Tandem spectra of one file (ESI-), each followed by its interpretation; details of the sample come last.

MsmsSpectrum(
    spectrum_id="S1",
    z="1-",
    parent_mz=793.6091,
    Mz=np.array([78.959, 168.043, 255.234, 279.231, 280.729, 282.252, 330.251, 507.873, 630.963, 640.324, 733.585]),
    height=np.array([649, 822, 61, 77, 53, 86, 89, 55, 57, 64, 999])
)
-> Likely the lipid SM 36:0;O3 (C41H85N2O7P, [M+HCOO]-). RT 1044 s. Energy setting: 30.

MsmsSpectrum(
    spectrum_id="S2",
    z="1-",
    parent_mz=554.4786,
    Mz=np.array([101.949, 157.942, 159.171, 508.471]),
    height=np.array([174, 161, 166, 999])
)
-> Ion formula probably C33H64NO5-. This scan alone may not settle the call. RT 1046 s. Energy setting: 30.

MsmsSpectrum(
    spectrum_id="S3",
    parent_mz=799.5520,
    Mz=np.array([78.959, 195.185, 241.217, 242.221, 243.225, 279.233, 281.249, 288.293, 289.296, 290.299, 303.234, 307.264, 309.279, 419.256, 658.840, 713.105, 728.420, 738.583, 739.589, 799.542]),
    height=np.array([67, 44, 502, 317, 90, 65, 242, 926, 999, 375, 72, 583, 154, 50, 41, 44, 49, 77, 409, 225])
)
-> Ion formula probably C44H80O10P-. The spectrum may be mixed. RT 1049 s. Energy setting: 30.

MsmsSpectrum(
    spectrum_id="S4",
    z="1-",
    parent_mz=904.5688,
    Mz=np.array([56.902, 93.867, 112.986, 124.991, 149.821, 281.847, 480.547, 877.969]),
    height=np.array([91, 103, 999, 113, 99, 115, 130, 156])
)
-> Ion formula probably C48H84NNaO11P-. Another ion of the same compound would help confirm this. RT 1054 s. Energy setting: 30.

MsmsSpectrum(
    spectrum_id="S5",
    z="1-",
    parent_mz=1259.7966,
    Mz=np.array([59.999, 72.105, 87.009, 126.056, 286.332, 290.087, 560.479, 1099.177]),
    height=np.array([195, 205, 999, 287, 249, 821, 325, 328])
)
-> Unassigned. RT 1055 s. Energy setting: 30.

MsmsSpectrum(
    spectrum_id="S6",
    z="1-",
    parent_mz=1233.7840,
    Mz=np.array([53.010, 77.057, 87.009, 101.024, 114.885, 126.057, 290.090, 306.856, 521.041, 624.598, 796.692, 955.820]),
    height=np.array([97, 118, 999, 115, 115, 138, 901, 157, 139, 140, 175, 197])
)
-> Ion C63H113N2O21-, likely [M-H]- of C63H114N2O21; structure open. RT 1061 s. Energy setting: 30.

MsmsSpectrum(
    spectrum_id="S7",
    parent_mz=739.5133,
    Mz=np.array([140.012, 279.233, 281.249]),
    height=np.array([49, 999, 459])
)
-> Likely the lipid PE 36:4 (C41H74NO8P, [M-H]-). What was isolated is the M+1 isotope of that ion. RT 1062 s. Energy setting: 30.

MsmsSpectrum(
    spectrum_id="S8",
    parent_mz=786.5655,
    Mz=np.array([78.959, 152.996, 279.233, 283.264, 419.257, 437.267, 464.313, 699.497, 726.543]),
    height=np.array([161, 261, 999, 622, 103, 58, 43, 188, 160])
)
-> Ion formula probably C43H81NO9P-. The spectrum may be mixed. RT 1064 s. Energy setting: 30.

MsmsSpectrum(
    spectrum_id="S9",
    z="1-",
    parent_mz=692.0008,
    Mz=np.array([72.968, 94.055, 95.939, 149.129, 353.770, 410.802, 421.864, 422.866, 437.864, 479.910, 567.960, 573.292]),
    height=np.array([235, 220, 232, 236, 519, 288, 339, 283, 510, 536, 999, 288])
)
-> Reads as inorganic or metal-containing ion. RT 1066 s. Energy setting: 30.

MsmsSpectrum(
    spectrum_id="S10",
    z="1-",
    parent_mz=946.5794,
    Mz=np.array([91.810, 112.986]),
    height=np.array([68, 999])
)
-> The ion is C50H86NNaO12P-. Another ion of the same compound would help confirm this. RT 1071 s. Energy setting: 30.

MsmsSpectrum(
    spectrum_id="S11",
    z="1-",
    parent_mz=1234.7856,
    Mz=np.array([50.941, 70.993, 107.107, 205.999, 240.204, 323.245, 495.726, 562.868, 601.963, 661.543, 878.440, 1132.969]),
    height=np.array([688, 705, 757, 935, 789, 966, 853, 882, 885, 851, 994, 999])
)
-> Ion formula probably C63H113N2O21-. What was isolated is the M+1 isotope of that ion. RT 1076 s. Energy setting: 30.

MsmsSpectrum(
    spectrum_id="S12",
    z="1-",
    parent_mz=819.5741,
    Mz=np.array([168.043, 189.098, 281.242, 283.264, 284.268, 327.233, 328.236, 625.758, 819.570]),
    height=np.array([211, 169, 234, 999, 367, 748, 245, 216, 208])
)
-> Tentatively the lipid PE 42:6 (C47H82NO8P, [M-H]-). What was isolated is the M+1 isotope of that ion. RT 1081 s. Energy setting: 30.

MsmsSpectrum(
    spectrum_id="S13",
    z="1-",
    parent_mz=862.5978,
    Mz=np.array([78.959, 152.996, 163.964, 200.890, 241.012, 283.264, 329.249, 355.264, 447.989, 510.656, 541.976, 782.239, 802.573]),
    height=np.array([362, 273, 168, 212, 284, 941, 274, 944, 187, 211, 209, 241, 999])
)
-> Ion C49H85NO9P-, likely [M+HCOO]- of C48H84NO7P; structure open. Likely class: Glycerophospholipids. This scan alone may not settle the call. RT 1082 s. Energy setting: 30.

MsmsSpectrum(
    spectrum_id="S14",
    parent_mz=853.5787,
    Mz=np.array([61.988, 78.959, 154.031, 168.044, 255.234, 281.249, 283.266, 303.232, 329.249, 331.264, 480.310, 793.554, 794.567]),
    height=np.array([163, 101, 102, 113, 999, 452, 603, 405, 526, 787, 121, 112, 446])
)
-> The ion is C47H83NO10P-. What was isolated is the M+1 isotope of that ion. RT 1084 s. Energy setting: 30.

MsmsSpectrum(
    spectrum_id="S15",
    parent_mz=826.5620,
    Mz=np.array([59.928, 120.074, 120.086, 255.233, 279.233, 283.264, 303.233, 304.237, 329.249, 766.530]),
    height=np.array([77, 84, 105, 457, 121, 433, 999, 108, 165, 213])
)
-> Ion C45H81NO10P-, likely [M+HCOO]- of C44H80NO8P; structure open. RT 1085 s. Energy setting: 30.

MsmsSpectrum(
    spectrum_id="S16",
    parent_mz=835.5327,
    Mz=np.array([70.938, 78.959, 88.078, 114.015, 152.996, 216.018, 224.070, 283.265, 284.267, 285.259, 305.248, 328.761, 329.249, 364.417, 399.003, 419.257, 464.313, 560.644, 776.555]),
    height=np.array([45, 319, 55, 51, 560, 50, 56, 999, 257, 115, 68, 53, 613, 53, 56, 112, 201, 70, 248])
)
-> The ion is C46H77NO10P-. What was isolated is the M+1 isotope of that ion. RT 1087 s. Energy setting: 30.

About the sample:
Acquired on: Thermo Q Exactive Orbitrap
Study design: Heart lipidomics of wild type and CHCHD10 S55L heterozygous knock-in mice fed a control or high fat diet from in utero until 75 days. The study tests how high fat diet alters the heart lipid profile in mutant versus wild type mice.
Preparation in this study: Heart tissue (15 mg) extracted with 90% isopropanol, dried, reconstituted in acetonitrile/isopropanol/water with Splash Lipidomix standards. C18 reversed-phase UHPLC, Q Exactive Orbitrap, data-dependent MS/MS, positive and negative mode in separate runs.
Run type: pooled QC
Method: negative mode
This injection: treatment: High Fat Diet; sample source: Heart
Data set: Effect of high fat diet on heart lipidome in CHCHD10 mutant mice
